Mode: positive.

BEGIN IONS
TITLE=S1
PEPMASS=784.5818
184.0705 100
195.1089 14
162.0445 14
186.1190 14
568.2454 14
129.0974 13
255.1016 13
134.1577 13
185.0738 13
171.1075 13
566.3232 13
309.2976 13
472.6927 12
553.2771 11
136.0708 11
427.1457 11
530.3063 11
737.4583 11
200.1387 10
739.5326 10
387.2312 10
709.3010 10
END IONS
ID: Ion formula probably C44H83NO8P+. Retention 270 s.

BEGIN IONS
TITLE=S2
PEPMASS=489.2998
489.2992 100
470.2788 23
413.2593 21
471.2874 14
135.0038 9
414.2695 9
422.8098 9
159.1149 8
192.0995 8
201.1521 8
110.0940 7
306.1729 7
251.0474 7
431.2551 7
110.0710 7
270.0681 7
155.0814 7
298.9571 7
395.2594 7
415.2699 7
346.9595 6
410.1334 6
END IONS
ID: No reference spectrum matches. No confident formula. Losses from the precursor: H2O to 471.2874, C2H5NO2 to 414.2695. Retention 283 s.

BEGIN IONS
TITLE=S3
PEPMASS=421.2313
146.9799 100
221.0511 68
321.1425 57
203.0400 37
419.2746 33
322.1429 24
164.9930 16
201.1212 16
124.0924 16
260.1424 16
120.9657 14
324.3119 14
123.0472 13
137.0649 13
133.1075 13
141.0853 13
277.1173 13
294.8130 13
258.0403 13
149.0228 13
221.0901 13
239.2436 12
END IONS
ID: Ion formula probably C18H39NaO7P+. Some main peaks are unassigned, so the spectrum may be mixed. Retention 385 s.

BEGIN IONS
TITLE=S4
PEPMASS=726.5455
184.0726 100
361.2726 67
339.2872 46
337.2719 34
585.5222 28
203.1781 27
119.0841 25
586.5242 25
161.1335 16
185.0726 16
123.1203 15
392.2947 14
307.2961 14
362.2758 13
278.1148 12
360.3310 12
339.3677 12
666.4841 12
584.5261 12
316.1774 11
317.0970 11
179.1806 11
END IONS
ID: Ion formula probably C41H77NO7P+. (p = 0.57). Retention 419 s.
Peak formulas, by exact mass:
- m/z 203.1781 C15H23+
- m/z 278.1148 C11H21NO5P+
- m/z 337.2719 C21H37O3+
- m/z 339.2872 C21H39O3+
- m/z 361.2726 C23H37O3+
- m/z 392.2947 C27H38NO+
- m/z 585.5222 C39H69O3+
- m/z 666.4841 C38H69NO6P+

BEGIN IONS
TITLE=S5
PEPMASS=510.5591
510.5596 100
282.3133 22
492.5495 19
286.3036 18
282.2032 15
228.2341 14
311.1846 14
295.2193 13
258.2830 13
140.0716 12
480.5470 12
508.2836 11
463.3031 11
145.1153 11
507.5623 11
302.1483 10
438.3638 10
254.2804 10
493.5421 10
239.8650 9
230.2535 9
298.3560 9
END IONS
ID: Ion formula probably C34H72NO+. A better scan would help confirm this. Retention 471 s.

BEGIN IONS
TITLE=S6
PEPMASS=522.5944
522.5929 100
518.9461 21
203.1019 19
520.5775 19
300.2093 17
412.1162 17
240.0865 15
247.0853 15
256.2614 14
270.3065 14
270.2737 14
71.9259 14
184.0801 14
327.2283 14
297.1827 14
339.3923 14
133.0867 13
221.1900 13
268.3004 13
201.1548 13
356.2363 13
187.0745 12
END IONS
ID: Ion formula probably C36H76N+. A better scan would help confirm this. Some main peaks are unassigned, so the spectrum may be mixed. Retention 491 s.

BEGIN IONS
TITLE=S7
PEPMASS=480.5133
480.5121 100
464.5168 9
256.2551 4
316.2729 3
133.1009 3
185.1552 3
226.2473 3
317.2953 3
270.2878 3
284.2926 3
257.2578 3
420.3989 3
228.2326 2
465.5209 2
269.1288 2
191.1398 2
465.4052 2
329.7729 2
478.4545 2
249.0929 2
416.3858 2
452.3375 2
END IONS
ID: Ion formula probably C32H66NO+. Retention 526 s.

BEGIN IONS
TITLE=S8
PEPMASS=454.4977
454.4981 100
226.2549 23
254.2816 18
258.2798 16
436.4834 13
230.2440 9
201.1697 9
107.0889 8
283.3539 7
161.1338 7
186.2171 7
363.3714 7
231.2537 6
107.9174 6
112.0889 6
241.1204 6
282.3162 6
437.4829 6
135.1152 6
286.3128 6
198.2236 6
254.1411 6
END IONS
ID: Ion formula probably C30H64NO+. A better scan would help confirm this. Retention 528 s.

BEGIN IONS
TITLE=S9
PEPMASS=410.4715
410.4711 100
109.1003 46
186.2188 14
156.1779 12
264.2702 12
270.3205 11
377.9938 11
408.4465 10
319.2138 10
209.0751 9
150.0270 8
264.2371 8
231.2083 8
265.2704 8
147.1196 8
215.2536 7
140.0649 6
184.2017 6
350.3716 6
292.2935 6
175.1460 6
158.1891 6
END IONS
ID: Ion formula probably C28H60N+. Retention 542 s.

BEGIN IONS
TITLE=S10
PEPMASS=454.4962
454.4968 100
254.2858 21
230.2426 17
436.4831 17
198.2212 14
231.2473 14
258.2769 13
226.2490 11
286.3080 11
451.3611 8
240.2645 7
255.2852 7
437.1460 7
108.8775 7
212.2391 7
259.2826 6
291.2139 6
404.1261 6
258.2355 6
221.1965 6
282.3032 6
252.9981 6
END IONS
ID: Ion formula probably C30H64NO+. A better scan would help confirm this. Retention 544 s.

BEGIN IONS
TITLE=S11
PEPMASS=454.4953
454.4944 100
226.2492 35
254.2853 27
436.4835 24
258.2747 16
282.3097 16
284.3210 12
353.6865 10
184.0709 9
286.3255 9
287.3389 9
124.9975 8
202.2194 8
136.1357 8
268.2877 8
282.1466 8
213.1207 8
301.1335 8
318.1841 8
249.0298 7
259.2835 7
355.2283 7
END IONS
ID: Ion formula probably C30H64NO+. A better scan would help confirm this. Retention 545 s.

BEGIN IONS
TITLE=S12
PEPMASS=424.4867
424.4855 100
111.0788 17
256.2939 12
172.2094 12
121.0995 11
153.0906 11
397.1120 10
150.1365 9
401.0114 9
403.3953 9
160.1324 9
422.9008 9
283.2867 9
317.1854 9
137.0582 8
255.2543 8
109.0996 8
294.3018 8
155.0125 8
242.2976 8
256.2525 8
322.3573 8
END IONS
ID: Ion formula probably C29H62N+. Retention 571 s.

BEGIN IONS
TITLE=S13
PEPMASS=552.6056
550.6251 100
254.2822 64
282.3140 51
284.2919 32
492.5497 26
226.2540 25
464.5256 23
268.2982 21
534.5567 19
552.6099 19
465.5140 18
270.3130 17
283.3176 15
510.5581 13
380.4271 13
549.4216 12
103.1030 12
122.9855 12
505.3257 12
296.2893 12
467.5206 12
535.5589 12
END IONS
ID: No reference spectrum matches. No confident formula. Losses from the precursor: C3H6 to 510.5581. Retention 606 s.

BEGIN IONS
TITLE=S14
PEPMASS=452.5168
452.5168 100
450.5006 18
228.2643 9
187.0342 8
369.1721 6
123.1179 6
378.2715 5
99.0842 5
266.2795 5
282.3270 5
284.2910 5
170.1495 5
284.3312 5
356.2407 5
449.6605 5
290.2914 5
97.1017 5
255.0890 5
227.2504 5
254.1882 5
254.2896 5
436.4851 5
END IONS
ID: Ion formula probably C31H66N+. A better scan would help confirm this. Retention 607 s.

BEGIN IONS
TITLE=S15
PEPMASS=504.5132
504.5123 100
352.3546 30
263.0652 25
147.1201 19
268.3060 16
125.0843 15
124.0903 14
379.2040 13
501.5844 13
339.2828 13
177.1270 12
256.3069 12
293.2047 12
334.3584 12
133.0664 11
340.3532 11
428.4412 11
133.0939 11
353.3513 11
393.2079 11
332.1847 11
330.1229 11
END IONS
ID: Ion formula probably C32H67NNaO+. This ion alone may not settle the call. Some main peaks are unassigned, so the spectrum may be mixed. Retention 609 s.

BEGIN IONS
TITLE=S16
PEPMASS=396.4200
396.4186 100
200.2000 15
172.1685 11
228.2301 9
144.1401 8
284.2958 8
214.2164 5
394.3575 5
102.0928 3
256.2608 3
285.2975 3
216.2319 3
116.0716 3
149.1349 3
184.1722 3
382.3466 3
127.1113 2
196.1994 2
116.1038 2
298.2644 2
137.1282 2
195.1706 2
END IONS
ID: Ion C26H54NO+, likely [M+H]+ of C26H53NO; structure open. Retention 612 s.

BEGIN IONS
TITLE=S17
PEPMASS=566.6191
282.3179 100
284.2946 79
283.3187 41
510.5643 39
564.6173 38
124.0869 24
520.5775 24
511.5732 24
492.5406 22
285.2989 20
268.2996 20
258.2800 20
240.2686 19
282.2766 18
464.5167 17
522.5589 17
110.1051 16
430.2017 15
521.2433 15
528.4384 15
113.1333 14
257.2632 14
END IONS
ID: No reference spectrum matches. No confident formula. Losses from the precursor: C2H6O to 520.5775. Low-mass fragments fit 113.1333 C8H17+. Retention 619 s.

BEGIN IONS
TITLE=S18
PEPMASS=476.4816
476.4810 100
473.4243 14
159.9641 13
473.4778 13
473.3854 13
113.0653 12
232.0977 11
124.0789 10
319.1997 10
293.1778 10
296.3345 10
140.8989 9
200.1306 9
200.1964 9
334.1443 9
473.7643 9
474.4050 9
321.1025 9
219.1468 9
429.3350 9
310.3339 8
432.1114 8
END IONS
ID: Ion formula probably C30H63NNaO+. This ion alone may not settle the call. Retention 628 s.

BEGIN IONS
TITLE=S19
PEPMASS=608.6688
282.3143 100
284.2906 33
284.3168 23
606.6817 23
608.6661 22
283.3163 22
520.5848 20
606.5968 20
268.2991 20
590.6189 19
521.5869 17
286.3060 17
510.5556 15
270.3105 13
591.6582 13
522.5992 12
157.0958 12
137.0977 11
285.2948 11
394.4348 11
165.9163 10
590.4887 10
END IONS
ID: Ion formula probably C41H86NO+. Some main peaks are unassigned, so the spectrum may be mixed. Retention 631 s.

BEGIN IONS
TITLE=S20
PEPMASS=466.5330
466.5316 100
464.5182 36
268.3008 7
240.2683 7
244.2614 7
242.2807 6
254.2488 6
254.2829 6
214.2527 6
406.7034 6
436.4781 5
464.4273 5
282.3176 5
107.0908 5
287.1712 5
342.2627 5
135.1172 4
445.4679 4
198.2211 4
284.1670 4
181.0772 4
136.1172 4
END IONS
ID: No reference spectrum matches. Candidate ion formulas, none certain: C32H68N+ (41% of fragment height). Low-mass fragments fit 135.1172 C10H15+. Retention 635 s.

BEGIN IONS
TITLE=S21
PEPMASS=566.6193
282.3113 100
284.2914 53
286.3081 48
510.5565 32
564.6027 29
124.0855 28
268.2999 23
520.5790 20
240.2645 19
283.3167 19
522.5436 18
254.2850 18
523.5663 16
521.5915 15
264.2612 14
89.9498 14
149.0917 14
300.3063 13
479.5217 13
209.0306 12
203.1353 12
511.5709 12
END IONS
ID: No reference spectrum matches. No confident formula. Losses from the precursor: C2H6O to 520.5790, C4H8 to 510.5565. Low-mass fragments fit 149.0917 C5H13N2O3+. Retention 652 s.

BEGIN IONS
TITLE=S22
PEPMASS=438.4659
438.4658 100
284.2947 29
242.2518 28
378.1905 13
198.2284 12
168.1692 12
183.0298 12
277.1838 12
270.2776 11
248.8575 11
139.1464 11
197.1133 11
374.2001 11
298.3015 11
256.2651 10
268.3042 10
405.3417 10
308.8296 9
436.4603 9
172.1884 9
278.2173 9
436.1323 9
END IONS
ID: Ion formula probably C29H60NO+. Retention 669 s.

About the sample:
Source given for the study: Pseudomonas aeruginosa group
MS platform: maXis
Run details: material: sputum (uncultured)
Study: WinCF pH Experiments
